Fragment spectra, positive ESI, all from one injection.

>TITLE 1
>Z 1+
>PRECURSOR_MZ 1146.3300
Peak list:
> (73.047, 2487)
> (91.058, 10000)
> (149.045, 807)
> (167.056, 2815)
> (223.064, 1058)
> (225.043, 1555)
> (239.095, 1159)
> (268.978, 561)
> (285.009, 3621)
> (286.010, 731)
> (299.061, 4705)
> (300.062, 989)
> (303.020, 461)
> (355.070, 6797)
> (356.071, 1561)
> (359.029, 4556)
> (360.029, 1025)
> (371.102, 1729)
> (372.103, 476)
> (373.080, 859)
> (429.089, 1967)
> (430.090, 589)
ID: Likely siloxane background ion. (p = 0.95). Eluted at 5.9 min.

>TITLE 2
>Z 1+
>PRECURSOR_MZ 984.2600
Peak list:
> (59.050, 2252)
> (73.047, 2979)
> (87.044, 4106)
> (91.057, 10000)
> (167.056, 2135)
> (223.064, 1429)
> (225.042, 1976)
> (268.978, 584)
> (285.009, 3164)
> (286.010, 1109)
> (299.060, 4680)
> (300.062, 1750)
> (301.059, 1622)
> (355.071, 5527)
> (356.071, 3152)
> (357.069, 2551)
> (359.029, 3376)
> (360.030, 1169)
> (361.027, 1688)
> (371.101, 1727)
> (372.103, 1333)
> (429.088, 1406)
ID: Likely siloxane background ion. (p = 0.95). Eluted at 5.9 min.

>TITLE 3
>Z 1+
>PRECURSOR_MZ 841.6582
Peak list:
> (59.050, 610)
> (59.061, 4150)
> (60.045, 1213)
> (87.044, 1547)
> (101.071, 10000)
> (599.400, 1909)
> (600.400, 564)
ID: By mass alone: 101.071 C4H9N2O+, 87.044 C4H7O2+, 60.045 C2H6NO+, 59.061 C2H7N2+, 59.050 C3H7O+. Eluted at 5.9 min.

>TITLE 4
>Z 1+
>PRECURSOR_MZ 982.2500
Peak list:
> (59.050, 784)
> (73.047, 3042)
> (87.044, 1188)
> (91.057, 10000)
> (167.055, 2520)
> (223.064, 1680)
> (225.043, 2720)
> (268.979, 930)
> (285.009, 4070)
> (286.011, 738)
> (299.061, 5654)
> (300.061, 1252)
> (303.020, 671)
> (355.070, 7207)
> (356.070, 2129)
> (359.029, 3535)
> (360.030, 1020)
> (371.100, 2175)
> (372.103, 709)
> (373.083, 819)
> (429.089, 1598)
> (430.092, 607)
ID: Likely siloxane background ion. (p = 0.95). Eluted at 5.9 min.

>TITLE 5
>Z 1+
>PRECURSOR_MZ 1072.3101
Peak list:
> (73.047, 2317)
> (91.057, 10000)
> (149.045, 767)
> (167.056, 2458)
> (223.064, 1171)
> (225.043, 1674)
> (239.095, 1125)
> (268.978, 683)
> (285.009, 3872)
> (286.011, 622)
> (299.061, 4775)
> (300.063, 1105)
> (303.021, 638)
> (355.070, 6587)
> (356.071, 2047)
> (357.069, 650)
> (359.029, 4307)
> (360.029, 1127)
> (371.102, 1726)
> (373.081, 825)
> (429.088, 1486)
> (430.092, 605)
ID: Likely siloxane background ion. (p = 0.95). Eluted at 6.0 min.

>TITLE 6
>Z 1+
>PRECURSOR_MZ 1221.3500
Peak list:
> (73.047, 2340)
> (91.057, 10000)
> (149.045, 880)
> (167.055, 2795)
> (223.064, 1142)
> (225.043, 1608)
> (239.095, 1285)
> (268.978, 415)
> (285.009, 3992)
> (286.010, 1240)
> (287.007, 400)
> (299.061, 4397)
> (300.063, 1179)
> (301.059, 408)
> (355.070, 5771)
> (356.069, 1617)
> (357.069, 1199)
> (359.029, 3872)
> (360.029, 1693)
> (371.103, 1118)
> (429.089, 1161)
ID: Likely siloxane background ion. (p = 0.95). Eluted at 6.0 min.

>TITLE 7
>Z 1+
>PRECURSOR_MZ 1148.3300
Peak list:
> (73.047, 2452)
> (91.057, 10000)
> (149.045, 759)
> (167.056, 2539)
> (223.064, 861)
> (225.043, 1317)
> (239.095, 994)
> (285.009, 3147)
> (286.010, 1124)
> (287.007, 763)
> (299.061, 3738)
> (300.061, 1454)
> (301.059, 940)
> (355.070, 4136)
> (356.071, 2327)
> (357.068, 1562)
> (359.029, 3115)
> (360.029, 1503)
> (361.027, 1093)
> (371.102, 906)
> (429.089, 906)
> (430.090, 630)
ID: Likely siloxane background ion. (p = 0.95). Eluted at 6.1 min.

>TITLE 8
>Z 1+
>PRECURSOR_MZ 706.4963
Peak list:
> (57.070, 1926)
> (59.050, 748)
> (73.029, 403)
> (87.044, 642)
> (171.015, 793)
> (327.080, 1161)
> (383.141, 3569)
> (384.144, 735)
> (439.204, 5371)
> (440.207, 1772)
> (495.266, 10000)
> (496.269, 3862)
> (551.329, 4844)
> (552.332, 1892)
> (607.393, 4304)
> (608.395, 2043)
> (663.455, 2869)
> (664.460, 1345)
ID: By mass alone: 87.044 C4H7O2+, 59.050 C3H7O+, 57.070 C4H9+. Eluted at 6.1 min.

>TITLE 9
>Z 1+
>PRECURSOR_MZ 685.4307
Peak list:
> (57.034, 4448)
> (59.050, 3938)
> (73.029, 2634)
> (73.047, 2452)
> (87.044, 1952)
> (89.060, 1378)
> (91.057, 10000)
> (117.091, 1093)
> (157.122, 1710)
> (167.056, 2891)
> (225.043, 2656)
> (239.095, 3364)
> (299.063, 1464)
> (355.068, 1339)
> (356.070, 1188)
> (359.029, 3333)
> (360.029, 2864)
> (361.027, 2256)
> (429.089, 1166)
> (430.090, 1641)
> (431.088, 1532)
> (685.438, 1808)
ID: Ion formula C42H63NaO4P+; adduct and structure open. Another ion of the same compound would help confirm this. Eluted at 6.1 min.

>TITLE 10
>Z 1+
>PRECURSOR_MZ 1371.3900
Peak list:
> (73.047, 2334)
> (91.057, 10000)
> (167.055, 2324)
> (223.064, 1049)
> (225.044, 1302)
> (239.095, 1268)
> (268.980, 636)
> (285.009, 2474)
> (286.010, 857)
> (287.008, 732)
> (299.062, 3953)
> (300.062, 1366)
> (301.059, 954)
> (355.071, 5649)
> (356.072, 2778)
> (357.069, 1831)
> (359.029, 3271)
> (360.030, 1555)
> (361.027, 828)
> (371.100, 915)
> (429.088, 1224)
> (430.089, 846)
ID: Likely siloxane background ion. (p = 0.95). Eluted at 6.3 min.

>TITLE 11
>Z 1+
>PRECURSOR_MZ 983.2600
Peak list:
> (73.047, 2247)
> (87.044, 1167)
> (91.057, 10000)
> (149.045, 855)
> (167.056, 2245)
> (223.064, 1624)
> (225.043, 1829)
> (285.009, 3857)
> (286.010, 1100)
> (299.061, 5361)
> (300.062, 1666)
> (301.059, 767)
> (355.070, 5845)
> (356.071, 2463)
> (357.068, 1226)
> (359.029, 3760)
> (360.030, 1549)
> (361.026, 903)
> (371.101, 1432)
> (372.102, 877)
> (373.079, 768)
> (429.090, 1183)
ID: Likely siloxane background ion. (p = 0.95). Eluted at 6.3 min.

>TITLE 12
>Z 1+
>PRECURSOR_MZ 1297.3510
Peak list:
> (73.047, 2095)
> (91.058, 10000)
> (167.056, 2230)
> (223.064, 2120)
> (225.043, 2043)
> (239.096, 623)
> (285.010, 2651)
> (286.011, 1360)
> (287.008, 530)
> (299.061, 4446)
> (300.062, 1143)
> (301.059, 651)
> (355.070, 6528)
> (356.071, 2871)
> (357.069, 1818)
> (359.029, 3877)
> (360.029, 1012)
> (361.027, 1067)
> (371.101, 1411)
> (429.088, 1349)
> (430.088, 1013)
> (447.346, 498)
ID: Likely siloxane background ion. (p = 0.95). Eluted at 6.3 min.

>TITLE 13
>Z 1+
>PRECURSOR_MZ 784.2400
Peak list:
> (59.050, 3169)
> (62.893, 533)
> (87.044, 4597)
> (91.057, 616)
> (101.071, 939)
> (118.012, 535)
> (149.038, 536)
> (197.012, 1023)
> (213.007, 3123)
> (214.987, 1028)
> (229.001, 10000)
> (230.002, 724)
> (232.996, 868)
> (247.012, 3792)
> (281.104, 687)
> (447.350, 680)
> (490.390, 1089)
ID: By mass alone: 101.071 C4H9N2O+, 87.044 C4H7O2+, 59.050 C3H7O+. Eluted at 6.3 min.

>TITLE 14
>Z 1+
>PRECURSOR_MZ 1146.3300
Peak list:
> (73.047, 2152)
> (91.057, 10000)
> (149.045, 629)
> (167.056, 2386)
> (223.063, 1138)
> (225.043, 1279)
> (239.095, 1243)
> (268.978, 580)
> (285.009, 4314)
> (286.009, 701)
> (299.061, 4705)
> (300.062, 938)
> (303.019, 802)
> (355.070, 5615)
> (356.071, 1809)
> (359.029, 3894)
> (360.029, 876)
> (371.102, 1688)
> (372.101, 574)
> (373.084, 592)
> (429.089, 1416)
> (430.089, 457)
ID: Likely siloxane background ion. (p = 0.95). Eluted at 6.5 min.

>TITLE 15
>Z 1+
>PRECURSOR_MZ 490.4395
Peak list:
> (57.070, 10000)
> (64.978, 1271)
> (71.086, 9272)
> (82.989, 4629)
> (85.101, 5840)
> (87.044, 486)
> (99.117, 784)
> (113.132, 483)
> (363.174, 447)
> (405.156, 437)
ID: By mass alone: 99.117 C7H15+, 85.101 C6H13+, 71.086 C5H11+, 57.070 C4H9+. Eluted at 6.5 min.

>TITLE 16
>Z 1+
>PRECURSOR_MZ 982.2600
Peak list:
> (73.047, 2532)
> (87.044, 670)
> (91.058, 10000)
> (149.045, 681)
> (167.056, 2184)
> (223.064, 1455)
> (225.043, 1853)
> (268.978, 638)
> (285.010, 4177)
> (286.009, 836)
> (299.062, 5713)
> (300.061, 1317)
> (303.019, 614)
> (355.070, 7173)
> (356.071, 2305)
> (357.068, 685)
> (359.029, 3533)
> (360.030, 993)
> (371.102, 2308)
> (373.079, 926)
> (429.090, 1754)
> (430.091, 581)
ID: Likely siloxane background ion. (p = 0.95). Eluted at 6.6 min.

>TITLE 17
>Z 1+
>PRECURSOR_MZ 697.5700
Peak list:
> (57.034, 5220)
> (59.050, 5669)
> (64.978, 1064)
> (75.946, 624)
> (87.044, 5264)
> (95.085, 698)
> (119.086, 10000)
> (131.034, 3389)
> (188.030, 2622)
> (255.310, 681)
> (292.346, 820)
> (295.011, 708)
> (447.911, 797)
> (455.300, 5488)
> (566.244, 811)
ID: Tentative formulas, best first: C41H77O8+, score 0.10. By mass alone: 87.044 C4H7O2+, 59.050 C3H7O+, 57.034 C3H5O+. Eluted at 6.7 min.

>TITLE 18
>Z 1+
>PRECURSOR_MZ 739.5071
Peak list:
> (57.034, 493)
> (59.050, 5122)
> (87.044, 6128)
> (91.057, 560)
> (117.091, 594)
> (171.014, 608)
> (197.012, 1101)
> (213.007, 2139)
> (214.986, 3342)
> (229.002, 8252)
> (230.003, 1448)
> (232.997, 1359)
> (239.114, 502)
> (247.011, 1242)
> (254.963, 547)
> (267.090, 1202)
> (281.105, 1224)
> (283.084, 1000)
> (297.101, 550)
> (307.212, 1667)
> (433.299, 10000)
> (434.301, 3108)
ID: By mass alone: 87.044 C4H7O2+, 59.050 C3H7O+. Eluted at 6.7 min.

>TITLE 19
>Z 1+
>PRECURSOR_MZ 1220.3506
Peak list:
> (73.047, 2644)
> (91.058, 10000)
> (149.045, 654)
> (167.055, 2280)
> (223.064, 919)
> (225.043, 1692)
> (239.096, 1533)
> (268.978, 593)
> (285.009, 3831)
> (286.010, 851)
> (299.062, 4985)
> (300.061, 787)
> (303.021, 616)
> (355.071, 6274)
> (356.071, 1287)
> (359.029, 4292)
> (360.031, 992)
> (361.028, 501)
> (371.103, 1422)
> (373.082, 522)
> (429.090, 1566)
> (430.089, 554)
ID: Likely siloxane background ion. (p = 0.95). Eluted at 6.7 min.

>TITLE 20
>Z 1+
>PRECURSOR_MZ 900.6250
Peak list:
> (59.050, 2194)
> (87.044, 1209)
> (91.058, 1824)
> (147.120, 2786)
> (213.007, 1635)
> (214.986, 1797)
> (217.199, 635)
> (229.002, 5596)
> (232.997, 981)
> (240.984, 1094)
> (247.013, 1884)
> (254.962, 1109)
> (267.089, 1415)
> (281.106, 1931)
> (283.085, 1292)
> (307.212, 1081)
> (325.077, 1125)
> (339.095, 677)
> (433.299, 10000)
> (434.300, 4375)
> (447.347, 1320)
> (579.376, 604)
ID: By mass alone: 87.044 C4H7O2+, 59.050 C3H7O+. Eluted at 6.8 min.

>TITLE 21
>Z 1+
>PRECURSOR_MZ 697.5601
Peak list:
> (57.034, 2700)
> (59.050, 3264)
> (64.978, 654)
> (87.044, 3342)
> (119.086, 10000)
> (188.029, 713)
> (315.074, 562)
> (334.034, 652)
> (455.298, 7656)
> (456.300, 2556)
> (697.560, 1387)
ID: By mass alone: 87.044 C4H7O2+, 59.050 C3H7O+, 57.034 C3H5O+. Eluted at 6.9 min.

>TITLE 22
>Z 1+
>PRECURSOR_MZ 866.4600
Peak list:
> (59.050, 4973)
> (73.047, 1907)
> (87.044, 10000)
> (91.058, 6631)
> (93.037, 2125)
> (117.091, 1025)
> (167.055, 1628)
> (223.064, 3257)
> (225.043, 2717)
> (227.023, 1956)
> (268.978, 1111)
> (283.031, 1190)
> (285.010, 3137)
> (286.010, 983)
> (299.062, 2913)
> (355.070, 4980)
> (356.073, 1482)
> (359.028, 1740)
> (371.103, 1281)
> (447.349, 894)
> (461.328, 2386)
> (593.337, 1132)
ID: Likely siloxane background ion. (p = 0.95). Eluted at 7.0 min.

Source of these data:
MS platform: Q Exactive
This injection: run type: blank; method: Q Exactive, Vanquish, DDA, positive mode
Dataset: cyclic peptide 94NPD2 - positive mode
